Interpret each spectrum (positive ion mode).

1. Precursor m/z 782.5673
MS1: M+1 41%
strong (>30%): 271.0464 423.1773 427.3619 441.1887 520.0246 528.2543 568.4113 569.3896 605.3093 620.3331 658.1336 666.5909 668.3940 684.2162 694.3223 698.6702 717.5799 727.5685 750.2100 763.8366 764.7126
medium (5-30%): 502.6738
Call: Best ion formula, uncertain: C44H81NO8P+. A better scan would help confirm this. Some main peaks are unassigned, so the spectrum may be mixed. Observed at 66.9 min. Collision energy 35.

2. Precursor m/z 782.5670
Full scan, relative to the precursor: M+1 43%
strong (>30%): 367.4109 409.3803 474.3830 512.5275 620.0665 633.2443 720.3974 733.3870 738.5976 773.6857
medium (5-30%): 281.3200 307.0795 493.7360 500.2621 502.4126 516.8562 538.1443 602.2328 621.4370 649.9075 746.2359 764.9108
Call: Best ion formula, uncertain: C44H81NO8P+. A better scan would help confirm this. Some main peaks are unassigned, so the spectrum may be mixed. Observed at 68.5 min. Collision energy 35.

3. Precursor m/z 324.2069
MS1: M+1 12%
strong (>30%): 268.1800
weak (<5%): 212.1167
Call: Best ion formula, uncertain: C20H26N3O+. Observed at 60.9 min. Collision energy 35.
Assigned peaks: 268.1800 = C17H22N3+ (C3H4O lost)

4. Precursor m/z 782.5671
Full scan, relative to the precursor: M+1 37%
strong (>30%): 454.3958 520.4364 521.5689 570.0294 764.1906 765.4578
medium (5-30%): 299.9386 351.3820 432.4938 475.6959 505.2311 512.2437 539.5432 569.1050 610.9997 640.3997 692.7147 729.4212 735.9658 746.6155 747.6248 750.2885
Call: Best ion formula, uncertain: C44H81NO8P+. A better scan would help confirm this. Some main peaks are unassigned, so the spectrum may be mixed. Observed at 67.8 min. Collision energy 35.

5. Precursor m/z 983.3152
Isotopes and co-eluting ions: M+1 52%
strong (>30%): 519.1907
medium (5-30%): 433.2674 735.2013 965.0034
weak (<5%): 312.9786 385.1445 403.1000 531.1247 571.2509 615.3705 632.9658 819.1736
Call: Best ion formula, uncertain: C46H56NaO22+. Observed at 60.1 min. Collision energy 35.
Assigned peaks: 735.2013 = C30H39O21+ | 385.1445 = C25H21O4+

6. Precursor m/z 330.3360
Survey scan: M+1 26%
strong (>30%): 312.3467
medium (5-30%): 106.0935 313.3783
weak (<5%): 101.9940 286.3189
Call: Best ion formula, uncertain: C20H44NO2+. Some main peaks are unassigned, so the spectrum may be mixed. Observed at 66.0 min. Collision energy 35.

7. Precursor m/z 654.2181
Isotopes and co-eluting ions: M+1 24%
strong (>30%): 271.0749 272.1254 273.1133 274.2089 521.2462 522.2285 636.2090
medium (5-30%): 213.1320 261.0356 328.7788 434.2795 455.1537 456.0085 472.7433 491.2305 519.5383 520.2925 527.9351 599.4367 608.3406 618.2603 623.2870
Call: Neutral losses: H2O to 636.2090. Candidate ion formulas, none certain: C30H36F3N3O8P+ (64% of fragment height). Observed at 55.2 min. Collision energy 35.

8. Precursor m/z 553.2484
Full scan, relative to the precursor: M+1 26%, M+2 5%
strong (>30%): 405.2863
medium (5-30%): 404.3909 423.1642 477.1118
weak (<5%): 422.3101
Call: Candidate ion formulas, none certain: C24H41O14+ (59% of fragment height). If right, neutral C24H40O14, [M+H]+. Observed at 70.2 min. Collision energy 35.

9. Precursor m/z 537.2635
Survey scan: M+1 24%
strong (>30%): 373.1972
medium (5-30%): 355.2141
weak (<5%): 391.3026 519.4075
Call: Candidate ion formulas, none certain: C26H42N4O4PS+ (78% of fragment height). Observed at 65.1 min. Collision energy 35.

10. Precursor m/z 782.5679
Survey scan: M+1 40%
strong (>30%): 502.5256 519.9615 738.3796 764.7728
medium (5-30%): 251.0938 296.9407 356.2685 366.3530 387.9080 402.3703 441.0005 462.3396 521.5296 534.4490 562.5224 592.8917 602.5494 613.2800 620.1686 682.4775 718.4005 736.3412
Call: Best ion formula, uncertain: C44H81NO8P+. A better scan would help confirm this. Some main peaks are unassigned, so the spectrum may be mixed. Observed at 69.9 min. Collision energy 35.

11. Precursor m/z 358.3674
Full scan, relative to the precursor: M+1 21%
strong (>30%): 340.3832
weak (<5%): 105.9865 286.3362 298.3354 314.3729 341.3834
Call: Best ion formula, uncertain: C22H48NO2+. Some main peaks are unassigned, so the spectrum may be mixed. Observed at 69.3 min. Collision energy 35.

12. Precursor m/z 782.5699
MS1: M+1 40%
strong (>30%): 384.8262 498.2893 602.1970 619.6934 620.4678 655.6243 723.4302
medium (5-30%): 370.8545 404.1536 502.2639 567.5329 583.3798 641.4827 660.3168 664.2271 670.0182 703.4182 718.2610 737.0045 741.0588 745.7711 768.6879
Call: A weak lead: PC 36:4, C44H80NO8P, [M+H]+. Some main peaks are unassigned, so the spectrum may be mixed. Observed at 69.4 min. Collision energy 35.

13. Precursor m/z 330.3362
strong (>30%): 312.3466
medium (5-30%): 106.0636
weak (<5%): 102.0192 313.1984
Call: Best ion formula, uncertain: C20H44NO2+. Some main peaks are unassigned, so the spectrum may be mixed. Observed at 69.3 min. Collision energy 35.

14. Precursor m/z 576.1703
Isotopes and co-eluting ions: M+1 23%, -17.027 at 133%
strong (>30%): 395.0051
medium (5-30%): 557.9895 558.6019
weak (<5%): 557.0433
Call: Not annotated. Observed at 55.9 min. Collision energy 35.

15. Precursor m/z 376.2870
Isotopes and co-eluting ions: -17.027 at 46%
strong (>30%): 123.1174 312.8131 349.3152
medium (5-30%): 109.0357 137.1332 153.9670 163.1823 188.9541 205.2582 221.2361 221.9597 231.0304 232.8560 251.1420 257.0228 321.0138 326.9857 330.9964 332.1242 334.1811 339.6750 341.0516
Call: Not annotated. Observed at 69.8 min. Collision energy 35.

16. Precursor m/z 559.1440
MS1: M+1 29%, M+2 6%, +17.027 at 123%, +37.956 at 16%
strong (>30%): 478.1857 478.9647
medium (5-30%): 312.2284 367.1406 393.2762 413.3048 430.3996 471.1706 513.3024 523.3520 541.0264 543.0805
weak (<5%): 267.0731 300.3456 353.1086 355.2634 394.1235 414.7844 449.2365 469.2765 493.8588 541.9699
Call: Best ion formula, uncertain: C27H27O13+. Some main peaks are unassigned, so the spectrum may be mixed. Observed at 60.0 min. Collision energy 35.

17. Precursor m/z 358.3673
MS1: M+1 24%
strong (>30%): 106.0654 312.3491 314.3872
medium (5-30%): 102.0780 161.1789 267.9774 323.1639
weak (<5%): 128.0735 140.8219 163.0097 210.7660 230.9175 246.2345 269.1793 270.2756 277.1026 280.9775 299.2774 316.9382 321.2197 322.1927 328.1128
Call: Best ion formula, uncertain: C22H48NO2+. Some main peaks are unassigned, so the spectrum may be mixed. Observed at 63.3 min. Collision energy 35.

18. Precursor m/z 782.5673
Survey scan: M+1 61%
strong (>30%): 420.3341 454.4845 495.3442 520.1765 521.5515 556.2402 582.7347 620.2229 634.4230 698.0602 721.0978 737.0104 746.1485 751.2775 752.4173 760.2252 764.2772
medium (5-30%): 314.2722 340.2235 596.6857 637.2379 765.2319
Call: Best ion formula, uncertain: C44H81NO8P+. A better scan would help confirm this. Some main peaks are unassigned, so the spectrum may be mixed. Observed at 70.8 min. Collision energy 35.

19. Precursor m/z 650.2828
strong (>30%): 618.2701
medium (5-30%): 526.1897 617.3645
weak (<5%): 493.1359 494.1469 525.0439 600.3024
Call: Unknown. The spectrum may be mixed. Observed at 60.4 min. Collision energy 35.

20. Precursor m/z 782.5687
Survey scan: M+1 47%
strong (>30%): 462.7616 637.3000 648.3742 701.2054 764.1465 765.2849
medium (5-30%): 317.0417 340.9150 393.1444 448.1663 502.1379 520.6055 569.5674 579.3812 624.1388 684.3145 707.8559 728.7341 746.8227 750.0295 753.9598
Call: Best ion formula, uncertain: C44H81NO8P+. Some main peaks are unassigned, so the spectrum may be mixed. Observed at 66.2 min. Collision energy 35.

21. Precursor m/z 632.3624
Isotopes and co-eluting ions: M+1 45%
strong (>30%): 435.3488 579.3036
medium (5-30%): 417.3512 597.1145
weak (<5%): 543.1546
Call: Candidate ion formulas, none certain: C35H56NO5P2+ (77% of fragment height). Observed at 70.2 min. Collision energy 35.

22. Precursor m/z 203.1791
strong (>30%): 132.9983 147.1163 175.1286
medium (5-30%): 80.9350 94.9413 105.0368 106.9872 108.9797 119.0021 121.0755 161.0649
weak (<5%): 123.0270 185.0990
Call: Neutral losses: C4H8 to 147.1163. Observed at 71.6 min. Collision energy 35.

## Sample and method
Listed for the study as a whole: Petroselinum crispum, blank sample
Acquired on: LTQ-FT (Thermo Fisher Scientific)
Sample metadata: tissue: shoot; treatment: greenhouse grown, 15N labeled; organism: Petroselinum crispum
Project: LC-MS analysis of parsley
